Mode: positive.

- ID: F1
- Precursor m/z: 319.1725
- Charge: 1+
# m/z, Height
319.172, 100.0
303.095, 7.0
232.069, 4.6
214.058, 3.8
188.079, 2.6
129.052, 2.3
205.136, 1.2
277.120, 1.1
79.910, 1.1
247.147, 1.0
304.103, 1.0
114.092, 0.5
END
Ion formula probably C13H28NaO7+. Another ion of the same compound would help confirm this. RT 2.2 min.

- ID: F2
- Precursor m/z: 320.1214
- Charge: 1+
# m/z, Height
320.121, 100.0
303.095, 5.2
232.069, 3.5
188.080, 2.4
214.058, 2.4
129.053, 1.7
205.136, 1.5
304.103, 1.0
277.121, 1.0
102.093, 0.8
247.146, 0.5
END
Ion C13H19N3NaO5+, likely [M+Na]+ of C13H19N3O5; structure open. RT 2.2 min.
Annotated peaks: m/z 102.093 C5H12NO+; m/z 129.053 C4H10NaO3+; m/z 188.080 C8H11N3NaO+; m/z 214.058 C9H9N3NaO2+; m/z 232.069 C9H11N3NaO3+ loss of C4H8O2; m/z 303.095 C13H16N2NaO5+ loss of NH3; m/z 304.103 C13H17N2NaO5+•; m/z 320.121 precursor

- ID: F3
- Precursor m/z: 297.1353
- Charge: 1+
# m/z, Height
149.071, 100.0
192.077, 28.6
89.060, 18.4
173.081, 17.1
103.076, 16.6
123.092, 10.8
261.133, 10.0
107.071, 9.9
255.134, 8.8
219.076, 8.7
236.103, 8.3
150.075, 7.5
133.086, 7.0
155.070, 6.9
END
Ion formula probably C16H17N4O2+. Another ion of the same compound would help confirm this. RT 2.2 min.
Annotated peaks: m/z 103.076 C5H11O2+; m/z 123.092 C7H11N2+; m/z 149.071 C8H9N2O+; m/z 192.077 C9H10N3O2+

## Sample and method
Species: Homo sapiens
Mass spectrometer: Q Exactive
Preparation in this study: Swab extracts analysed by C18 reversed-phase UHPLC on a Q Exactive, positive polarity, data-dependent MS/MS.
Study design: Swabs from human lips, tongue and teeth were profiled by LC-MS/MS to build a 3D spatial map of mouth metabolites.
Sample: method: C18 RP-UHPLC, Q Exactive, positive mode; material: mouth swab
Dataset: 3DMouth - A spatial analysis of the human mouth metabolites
Tags: Human, Swab, Mouth, Teeth
